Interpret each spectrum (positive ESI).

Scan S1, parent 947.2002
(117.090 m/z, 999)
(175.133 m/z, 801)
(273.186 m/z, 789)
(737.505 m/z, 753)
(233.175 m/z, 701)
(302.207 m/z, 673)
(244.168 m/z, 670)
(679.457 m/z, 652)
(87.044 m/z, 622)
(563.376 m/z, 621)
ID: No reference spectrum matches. No formula scored well. Small ions: 87.044 C4H7O2+. RT = 9.8 min

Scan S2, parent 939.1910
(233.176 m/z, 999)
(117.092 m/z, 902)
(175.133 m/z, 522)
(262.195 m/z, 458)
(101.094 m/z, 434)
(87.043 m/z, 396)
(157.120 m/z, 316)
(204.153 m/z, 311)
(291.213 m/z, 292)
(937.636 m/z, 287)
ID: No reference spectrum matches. No formula scored well. RT = 9.8 min

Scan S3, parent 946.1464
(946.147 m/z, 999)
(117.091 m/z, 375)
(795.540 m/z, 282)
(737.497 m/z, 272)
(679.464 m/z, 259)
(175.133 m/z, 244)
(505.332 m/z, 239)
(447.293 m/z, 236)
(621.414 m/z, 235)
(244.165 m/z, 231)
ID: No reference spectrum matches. No formula scored well. Small ions: 117.091 C6H13O2+. RT = 9.8 min

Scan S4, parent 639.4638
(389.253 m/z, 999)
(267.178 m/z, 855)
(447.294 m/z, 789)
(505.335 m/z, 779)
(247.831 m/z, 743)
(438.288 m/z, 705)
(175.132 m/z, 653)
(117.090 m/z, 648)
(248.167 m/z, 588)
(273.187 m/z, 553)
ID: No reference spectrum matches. No formula scored well. RT = 9.8 min

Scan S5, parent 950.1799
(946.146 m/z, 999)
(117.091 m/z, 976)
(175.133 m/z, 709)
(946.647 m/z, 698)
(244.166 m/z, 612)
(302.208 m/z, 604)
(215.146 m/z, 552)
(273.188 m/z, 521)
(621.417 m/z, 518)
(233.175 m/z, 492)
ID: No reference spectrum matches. No formula scored well. Small ions: 117.091 C6H13O2+. RT = 9.8 min

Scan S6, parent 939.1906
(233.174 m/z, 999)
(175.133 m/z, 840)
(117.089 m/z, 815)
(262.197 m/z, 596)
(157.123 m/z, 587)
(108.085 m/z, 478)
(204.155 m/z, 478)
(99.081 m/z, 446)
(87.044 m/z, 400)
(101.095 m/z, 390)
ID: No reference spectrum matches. No formula scored well. Small ions: 99.081 C6H11O+, 87.044 C4H7O2+. RT = 9.8 min

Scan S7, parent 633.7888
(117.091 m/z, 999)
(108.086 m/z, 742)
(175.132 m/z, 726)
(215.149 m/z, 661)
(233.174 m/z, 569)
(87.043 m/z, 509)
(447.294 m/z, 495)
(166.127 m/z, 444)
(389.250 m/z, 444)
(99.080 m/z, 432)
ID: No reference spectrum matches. No formula scored well. Small ions: 117.091 C6H13O2+, 99.080 C6H11O+. RT = 9.8 min

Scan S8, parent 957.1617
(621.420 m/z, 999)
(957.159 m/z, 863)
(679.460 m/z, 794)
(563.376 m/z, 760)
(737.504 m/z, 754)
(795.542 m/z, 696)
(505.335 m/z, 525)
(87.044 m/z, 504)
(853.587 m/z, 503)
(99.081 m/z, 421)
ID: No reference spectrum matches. No formula scored well. Small ions: 99.081 C6H11O+, 87.044 C4H7O2+. RT = 9.8 min

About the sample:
Organism: Homo sapiens
Acquired on: maXis
Preparation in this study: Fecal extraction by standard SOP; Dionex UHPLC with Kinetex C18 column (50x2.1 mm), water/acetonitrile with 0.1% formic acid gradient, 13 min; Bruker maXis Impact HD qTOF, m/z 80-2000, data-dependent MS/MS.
Sample: material: feces
Data set: Danone fermentation study
